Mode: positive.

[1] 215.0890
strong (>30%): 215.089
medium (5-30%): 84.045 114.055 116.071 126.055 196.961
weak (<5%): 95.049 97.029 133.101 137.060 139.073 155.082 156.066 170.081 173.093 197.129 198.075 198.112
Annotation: Low-mass fragments fit 170.081 C8H12NO3+, 156.066 C7H10NO3+, 155.082 C7H11N2O2+, 84.045 C4H6NO+. tR 1.8 min.

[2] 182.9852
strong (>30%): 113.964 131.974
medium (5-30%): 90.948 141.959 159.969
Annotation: Reads as iron adduct ion (FeC5H7N2O2+). A better scan would help confirm this. (p = 0.84). tR 1.7 min.

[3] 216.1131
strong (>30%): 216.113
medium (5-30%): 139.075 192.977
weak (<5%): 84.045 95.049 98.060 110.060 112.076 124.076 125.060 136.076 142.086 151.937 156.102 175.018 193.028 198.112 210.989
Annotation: Best ion formula, uncertain: C12H14N3O+. This ion alone may not settle the call. tR 1.7 min.

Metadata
Source given for the study: environmental samples
Instrument: Q Exactive
Preparation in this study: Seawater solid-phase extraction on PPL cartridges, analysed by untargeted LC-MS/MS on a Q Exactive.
Material: coastal sea water DOM
Extract: PPL solid-phase extraction
Dataset: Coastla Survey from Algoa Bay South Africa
